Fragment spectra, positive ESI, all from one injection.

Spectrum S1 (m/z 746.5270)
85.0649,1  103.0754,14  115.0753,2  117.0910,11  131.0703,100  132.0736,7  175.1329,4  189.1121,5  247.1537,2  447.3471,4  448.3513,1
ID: Ion C36H76NO14+, likely [M+NH4]+ of C36H72O14; structure open. It comes off at 296 s.
Peak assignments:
- 103.0754 = C5H11O2+
- 117.0910 = C6H13O2+
- 131.0703 = C6H11O3+
- 189.1121 = C9H17O4+
Structure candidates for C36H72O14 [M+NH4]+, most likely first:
- CC(O)COC(C)COC(C)COC(C)COC(C)COC(C)COC(C)COC(C)COC(C)COC(C)COC(C)COC(C)C(=O)O (in silico): 10%
- CC(O)COC(C)COC(C)COC(C)COC(C)COC(C)COC(C)COC(C)COC(C)COC(C)COC(C)COCCC(=O)O: 5%
- not listed: 85%

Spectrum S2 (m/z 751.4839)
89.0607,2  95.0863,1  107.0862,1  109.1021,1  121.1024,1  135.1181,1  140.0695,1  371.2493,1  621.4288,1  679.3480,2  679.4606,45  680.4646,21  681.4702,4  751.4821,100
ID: Ion C36H72NaO14+, likely [M+Na]+ of C36H72O14; structure open. Another ion of the same compound would help confirm this. It comes off at 297 s.

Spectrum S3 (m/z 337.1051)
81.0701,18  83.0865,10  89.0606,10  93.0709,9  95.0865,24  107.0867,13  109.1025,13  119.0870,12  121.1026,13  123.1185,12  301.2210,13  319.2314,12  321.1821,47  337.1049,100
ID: Ion C18H18NaO5+, likely [M+Na]+ of C18H18O5; structure open. It comes off at 301 s.
Peak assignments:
- 81.0701 = C6H9+
- 83.0865 = C6H11+
- 93.0709 = C7H9+
- 95.0865 = C7H11+
- 107.0867 = C8H11+
- 109.1025 = C8H13+
- 337.1049 = C18H18NaO5+ precursor

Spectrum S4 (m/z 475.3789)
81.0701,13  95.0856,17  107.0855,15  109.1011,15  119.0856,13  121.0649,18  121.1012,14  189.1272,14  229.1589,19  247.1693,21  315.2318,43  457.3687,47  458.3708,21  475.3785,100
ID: Tentative composition C30H51O4+. The call may need more than this one scan. It comes off at 297 s.
Peak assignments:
- 81.0701 = C6H9+
- 95.0856 = C7H11+
- 107.0855 = C8H11+
- 109.1011 = C8H13+
- 119.0856 = C9H11+
- 121.0649 = C8H9O+
- 121.1012 = C9H13+
- 189.1272 = C13H17O+
- 229.1589 = C16H21O+
- 247.1693 = C16H23O2+
- 315.2318 = C21H31O2+
- 457.3687 = C30H49O3+
- 475.3785 = C30H51O4+ precursor

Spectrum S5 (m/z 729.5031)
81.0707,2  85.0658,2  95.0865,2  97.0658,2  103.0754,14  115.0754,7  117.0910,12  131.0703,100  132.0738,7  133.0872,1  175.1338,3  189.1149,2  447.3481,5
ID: Ion C36H73O14+, likely [M+H]+ of C36H72O14; structure open. Likely class: Organooxygen compounds. It comes off at 296 s.
Peak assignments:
- 103.0754 = C5H11O2+
- 115.0754 = C6H11O2+
- 117.0910 = C6H13O2+
- 131.0703 = C6H11O3+
Structure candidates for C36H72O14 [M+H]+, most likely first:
- CC(O)COC(C)COC(C)COC(C)COC(C)COC(C)COC(C)COC(C)COC(C)COC(C)COC(C)COCCC(=O)O: 8%
- CC(O)COC(C)COC(C)COC(C)COC(C)COC(C)COC(C)COC(C)COC(C)COC(C)COC(C)COC(C)C(=O)O (in silico): 6%
- not listed: 86%

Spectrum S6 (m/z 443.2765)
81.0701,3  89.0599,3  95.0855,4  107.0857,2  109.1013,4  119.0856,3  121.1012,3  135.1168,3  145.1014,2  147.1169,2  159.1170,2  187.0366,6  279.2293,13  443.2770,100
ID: Ion C25H40NaO5+, likely [M+Na]+ of C25H40O5; structure open. It comes off at 299 s.
Peak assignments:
- 81.0701 = C6H9+
- 95.0855 = C7H11+
- 107.0857 = C8H11+
- 109.1013 = C8H13+
- 119.0856 = C9H11+
- 121.1012 = C9H13+
- 135.1168 = C10H15+
- 145.1014 = C11H13+
- 147.1169 = C11H15+
- 159.1170 = C12H15+
- 187.0366 = C9H8NaO3+
- 279.2293 = C16H32NaO2+
- 443.2770 = C25H40NaO5+ precursor

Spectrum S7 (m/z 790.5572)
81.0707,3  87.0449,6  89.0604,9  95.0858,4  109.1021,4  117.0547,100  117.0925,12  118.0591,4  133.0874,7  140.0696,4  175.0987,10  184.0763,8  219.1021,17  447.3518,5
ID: Small ions: 117.0547 C5H9O3+, 89.0604 C4H9O2+, 87.0449 C4H7O2+. It comes off at 298 s.

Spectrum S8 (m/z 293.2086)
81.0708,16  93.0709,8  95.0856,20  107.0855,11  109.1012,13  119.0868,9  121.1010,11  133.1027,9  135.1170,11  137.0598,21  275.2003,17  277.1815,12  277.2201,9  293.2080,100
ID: Tentative composition C16H30NaO3+. Possibly formed in the source. It comes off at 299 s.
Peak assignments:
- 81.0708 = C6H9+
- 93.0709 = C7H9+
- 95.0856 = C7H11+
- 107.0855 = C8H11+
- 109.1012 = C8H13+
- 119.0868 = C9H11+
- 121.1010 = C9H13+
- 135.1170 = C10H15+
- 275.2003 = C16H28NaO2+
- 293.2080 = C16H30NaO3+ precursor

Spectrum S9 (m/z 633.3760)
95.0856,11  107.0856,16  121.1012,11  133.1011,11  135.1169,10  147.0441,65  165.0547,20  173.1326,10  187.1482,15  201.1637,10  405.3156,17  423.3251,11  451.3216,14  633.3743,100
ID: Ion C39H53O7+, likely [M+H]+ of C39H52O7; structure open. This scan alone may not settle the call. It comes off at 296 s.
Peak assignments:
- 95.0856 = C7H11+
- 107.0856 = C8H11+
- 121.1012 = C9H13+
- 133.1011 = C10H13+
- 135.1169 = C10H15+
- 147.0441 = C9H7O2+
- 165.0547 = C9H9O3+
- 173.1326 = C13H17+
- 187.1482 = C14H19+
- 201.1637 = C15H21+
- 405.3156 = C29H41O+
- 423.3251 = C29H43O2+
- 451.3216 = C30H43O3+
- 633.3743 = C39H53O7+ precursor

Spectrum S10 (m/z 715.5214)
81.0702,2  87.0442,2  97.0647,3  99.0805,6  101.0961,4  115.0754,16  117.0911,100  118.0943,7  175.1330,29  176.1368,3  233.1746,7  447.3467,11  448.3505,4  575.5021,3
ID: [M+H]+ of C36H74O13; best candidate, uncertain: PPG (12), CC(O)COC(C)COC(C)COC(C)COC(C)COC(C)COC(C)COC(C)COC(C)COC(C)COC(C)COC(C)CO. It comes off at 295 s.
Peak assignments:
- 99.0805 = C6H11O+
- 101.0961 = C6H13O+
- 115.0754 = C6H11O2+
- 117.0911 = C6H13O2+
- 175.1330 = C9H19O3+
- 233.1746 = C12H25O4+
Structure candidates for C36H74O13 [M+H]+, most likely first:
- PPG (12), CC(O)COC(C)COC(C)COC(C)COC(C)COC(C)COC(C)COC(C)COC(C)COC(C)COC(C)COC(C)CO: 68%
- not listed: 32%

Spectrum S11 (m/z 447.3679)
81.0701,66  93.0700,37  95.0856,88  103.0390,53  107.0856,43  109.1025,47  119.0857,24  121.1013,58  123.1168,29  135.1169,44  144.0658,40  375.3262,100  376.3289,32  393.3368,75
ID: Ion C25H51O6+, likely [M+H]+ of C25H50O6; structure open. It comes off at 298 s.
Peak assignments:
- 81.0701 = C6H9+
- 93.0700 = C7H9+
- 95.0856 = C7H11+
- 103.0390 = C4H7O3+
- 107.0856 = C8H11+
- 109.1025 = C8H13+
- 119.0857 = C9H11+
- 121.1013 = C9H13+
- 123.1168 = C9H15+
- 135.1169 = C10H15+
- 375.3262 = C25H43O2+
- 393.3368 = C25H45O3+

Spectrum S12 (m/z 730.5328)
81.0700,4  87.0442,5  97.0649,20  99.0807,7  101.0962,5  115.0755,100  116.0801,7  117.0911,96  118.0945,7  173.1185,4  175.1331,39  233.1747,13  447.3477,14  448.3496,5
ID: Ion C36H76NO13+, likely [M+NH4]+ of C36H72O13; structure open. It comes off at 301 s.
Peak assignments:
- 87.0442 = C4H7O2+
- 97.0649 = C6H9O+
- 99.0807 = C6H11O+
- 101.0962 = C6H13O+
- 115.0755 = C6H11O2+
- 117.0911 = C6H13O2+
- 173.1185 = C9H17O3+
- 175.1331 = C9H19O3+
- 233.1747 = C12H25O4+
Structure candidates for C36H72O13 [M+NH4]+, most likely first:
- CC(O)COC(C)COC(C)COC(C)COC(C)COC(C)COC(C)COC(C)COC(C)COC(C)COC(C)COCC1CO1 (in silico): 11%
- not listed: 89%

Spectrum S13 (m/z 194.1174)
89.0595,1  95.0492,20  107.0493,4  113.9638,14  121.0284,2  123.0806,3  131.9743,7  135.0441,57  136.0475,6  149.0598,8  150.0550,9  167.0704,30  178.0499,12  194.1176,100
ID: Ion C11H16NO2+, likely [M+H]+ of C11H15NO2; structure open. It comes off at 297 s.
Peak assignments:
- 95.0492 = C6H7O+
- 107.0493 = C7H7O+
- 123.0806 = C8H11O+
- 135.0441 = C8H7O2+
- 149.0598 = C9H9O2+
- 150.0550 = C8H8NO2+
- 194.1176 = C11H16NO2+ precursor

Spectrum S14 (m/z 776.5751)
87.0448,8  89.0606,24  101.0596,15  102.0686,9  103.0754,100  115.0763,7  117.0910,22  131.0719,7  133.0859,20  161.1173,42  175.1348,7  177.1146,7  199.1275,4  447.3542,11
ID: Ion C38H82NO14+, likely [M+NH4]+ of C38H78O14; structure open. It comes off at 296 s.
Peak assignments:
- 87.0448 = C4H7O2+
- 89.0606 = C4H9O2+
- 101.0596 = C5H9O2+
- 103.0754 = C5H11O2+
- 115.0763 = C6H11O2+
- 117.0910 = C6H13O2+
- 133.0859 = C6H13O3+
- 161.1173 = C8H17O3+
Structure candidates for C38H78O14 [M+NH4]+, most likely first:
- CC(O)COC(C)COC(C)COC(C)COC(C)COC(C)COC(C)COC(C)COC(C)COC(C)COC(C)COC(C)COCCO (in silico): 6%
- CCOCC(O)COC(C)COC(C)COC(C)COC(C)COC(C)COC(C)COC(C)COC(C)COC(C)COC(C)COC(C)CO: 6%
- CC(CO)OCC(C)OCC(C)OCC(C)OCC(C)OCC(C)OCC(C)OCC(C)OCC(C)OCC(C)OCC(C)OCC(C)OCCO (in silico): 5%
- not listed: 83%

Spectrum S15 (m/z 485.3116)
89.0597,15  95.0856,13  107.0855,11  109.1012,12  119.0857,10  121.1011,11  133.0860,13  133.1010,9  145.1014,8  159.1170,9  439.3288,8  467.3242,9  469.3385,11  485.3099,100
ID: Tentative composition C24H46NaO8+. The call may need more than this one scan. It comes off at 297 s.
Peak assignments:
- 89.0597 = C4H9O2+
- 95.0856 = C7H11+
- 107.0855 = C8H11+
- 109.1012 = C8H13+
- 119.0857 = C9H11+
- 121.1011 = C9H13+
- 133.0860 = C6H13O3+
- 133.1010 = C10H13+
- 145.1014 = C11H13+
- 159.1170 = C12H15+
- 485.3099 = C24H46NaO8+ precursor

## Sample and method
Sample origin: Zea mays with Bacillus subtilis
Acquired on: Q-Exactive
Preparation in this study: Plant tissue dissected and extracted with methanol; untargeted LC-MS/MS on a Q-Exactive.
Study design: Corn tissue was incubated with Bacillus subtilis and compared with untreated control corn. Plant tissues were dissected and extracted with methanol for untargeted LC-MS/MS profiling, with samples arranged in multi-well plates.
Treatment: Bacillus subtilis inoculation
Material: corn plant tissue
Extract: methanol
Data set: Corn-Bacillus Interaction V
